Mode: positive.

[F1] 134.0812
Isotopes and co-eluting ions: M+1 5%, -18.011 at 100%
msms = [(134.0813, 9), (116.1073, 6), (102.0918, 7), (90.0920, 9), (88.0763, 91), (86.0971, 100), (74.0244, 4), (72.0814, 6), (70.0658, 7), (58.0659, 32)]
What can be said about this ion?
C5H12NO3+; most likely C5H11NO3 as [M+H]+. No structure assigned. Likely class: Carboxylic acids and derivatives. Confidence 0.96. Eluted at 605 s. CE 30.
Peaks: 58.0659 C3H8N+ loss of C2H4O3 | 70.0658 C4H8N+ loss of CH2O2 + H2O | 72.0814 C4H10N+ loss of CH2O3 | 74.0244 C2H4NO2+ loss of C3H8O | 88.0763 C4H10NO+ loss of CH2O2 | 90.0920 C4H12NO+ loss of CO2 | 134.0813 C5H12NO3+ precursor

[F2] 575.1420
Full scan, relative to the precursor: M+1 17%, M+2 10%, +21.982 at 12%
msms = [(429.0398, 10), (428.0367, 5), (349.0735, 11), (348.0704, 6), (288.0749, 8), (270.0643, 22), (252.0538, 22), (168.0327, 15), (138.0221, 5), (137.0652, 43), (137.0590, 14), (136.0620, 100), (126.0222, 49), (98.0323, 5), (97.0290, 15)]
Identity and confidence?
Tentative composition C16H35N2O16S2+. Another ion of the same compound would help confirm this. Eluted at 612 s. CE 30.

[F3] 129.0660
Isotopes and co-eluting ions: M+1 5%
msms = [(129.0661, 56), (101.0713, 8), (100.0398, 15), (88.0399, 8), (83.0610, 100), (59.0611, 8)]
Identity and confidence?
C5H9N2O2+; most likely C5H8N2O2 as [M+H]+. No structure assigned. Likely class: Carboxylic acids and derivatives. Confidence 0.85. Eluted at 617 s. CE 30.
Peaks: 59.0611 C2H7N2+ loss of C3H2O2 | 83.0610 C4H7N2+ loss of CH2O2 | 88.0399 C3H6NO2+ loss of C2H3N | 100.0398 C4H6NO2+ loss of CH3N | 101.0713 C4H9N2O+ loss of CO | 129.0661 C5H9N2O2+ precursor
Ranked candidates for C5H8N2O2 [M+H]+: 1,2,5,6-tetrahydropyrimidine-6-carboxylic acid, O=C(O)C1CC=NCN1 (0.10) | 1,2,3,6-tetrahydropyrazine-2-carboxylic acid, O=C(O)C1CN=CCN1 (0.08) | not listed (0.82)

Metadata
Organism or sample type: Mus musculus
MS platform: Thermo Q Exactive HF-X Orbitrap
Method: HILIC positive mode
Material: Liver
Treatment: fed (control)
Extract: acetonitrile/methanol/water 4/4/2
Genotype: wild type
This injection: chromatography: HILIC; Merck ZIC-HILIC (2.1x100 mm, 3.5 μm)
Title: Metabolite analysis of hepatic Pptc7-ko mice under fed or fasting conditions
